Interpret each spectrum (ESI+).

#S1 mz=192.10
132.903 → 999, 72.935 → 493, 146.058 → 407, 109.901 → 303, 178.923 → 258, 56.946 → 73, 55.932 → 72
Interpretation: Reads as inorganic or metal-containing ion. tR 317 s.

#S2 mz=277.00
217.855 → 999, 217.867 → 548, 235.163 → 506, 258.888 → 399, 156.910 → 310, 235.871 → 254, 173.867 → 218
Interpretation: Reads as inorganic or metal-containing ion. This scan alone may not settle the call. tR 315 s.

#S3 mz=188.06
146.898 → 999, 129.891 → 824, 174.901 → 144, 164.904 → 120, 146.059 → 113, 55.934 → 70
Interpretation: Reads as inorganic or metal-containing ion. tR 316 s.

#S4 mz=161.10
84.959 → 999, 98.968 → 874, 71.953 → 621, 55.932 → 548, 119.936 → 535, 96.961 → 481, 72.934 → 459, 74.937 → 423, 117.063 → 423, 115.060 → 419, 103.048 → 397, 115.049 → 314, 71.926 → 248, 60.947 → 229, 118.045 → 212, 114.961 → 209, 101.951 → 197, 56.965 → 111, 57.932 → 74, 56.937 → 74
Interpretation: Reads as inorganic or metal-containing ion. This scan alone may not settle the call. The spectrum may be mixed. tR 317 s.

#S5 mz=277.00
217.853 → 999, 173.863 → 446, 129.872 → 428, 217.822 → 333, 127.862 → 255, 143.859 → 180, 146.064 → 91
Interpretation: Reads as inorganic or metal-containing ion. tR 318 s.

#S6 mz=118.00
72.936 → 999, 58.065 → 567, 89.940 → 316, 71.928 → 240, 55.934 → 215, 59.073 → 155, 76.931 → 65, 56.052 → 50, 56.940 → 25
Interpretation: Reads as inorganic or metal-containing ion. tR 315 s.

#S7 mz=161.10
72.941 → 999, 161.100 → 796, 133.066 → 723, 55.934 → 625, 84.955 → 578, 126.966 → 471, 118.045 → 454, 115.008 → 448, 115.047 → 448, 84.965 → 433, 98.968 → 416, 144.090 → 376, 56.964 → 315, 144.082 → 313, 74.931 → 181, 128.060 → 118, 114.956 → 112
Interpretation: Reads as inorganic or metal-containing ion. This scan alone may not settle the call. tR 315 s.

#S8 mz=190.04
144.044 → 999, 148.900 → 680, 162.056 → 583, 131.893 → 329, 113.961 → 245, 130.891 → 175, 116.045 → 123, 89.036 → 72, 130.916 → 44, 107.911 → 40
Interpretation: Reads as inorganic or metal-containing ion. This scan alone may not settle the call. tR 317 s.

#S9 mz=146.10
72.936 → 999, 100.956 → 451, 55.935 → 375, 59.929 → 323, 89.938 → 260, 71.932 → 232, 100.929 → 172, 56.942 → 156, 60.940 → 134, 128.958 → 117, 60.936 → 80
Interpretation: Reads as inorganic or metal-containing ion. tR 317 s.

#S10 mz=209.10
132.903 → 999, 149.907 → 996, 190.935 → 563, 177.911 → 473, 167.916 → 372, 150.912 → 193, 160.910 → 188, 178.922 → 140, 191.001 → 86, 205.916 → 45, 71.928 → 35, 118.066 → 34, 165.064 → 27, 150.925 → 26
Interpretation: Reads as inorganic or metal-containing ion. tR 316 s.

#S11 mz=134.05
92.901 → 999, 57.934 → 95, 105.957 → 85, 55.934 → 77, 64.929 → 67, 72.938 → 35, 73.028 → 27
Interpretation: Reads as inorganic or metal-containing ion. tR 317 s.

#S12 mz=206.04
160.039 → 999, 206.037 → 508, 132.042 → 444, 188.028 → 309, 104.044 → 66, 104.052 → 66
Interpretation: No annotation. tR 317 s.

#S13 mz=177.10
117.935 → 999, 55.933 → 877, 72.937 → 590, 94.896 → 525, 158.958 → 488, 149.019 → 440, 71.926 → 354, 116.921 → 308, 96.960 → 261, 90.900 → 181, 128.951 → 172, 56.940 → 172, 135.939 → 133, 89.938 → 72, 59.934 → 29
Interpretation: Reads as inorganic or metal-containing ion. tR 317 s.

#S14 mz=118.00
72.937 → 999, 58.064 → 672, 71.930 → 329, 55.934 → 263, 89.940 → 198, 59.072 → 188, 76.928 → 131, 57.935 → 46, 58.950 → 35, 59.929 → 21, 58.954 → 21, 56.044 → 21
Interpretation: Reads as inorganic or metal-containing ion. tR 318 s.

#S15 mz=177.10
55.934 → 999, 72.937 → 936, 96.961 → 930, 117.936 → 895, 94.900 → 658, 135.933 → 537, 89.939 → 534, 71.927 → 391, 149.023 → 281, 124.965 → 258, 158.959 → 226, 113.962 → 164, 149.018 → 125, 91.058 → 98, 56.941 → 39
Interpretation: Reads as inorganic or metal-containing ion. tR 315 s.

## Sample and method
Acquired on: ABI Sciex 5600 TripleTOF
Study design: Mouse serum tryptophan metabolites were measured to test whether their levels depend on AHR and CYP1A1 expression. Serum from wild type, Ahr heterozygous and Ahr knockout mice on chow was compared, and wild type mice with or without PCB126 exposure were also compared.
Run type: standard
Run details: chromatography: Reversed phase; ACQUITY UPLC BEH C18 (100 x 2.1mm,1.7um); material: Blood (serum)
Dataset: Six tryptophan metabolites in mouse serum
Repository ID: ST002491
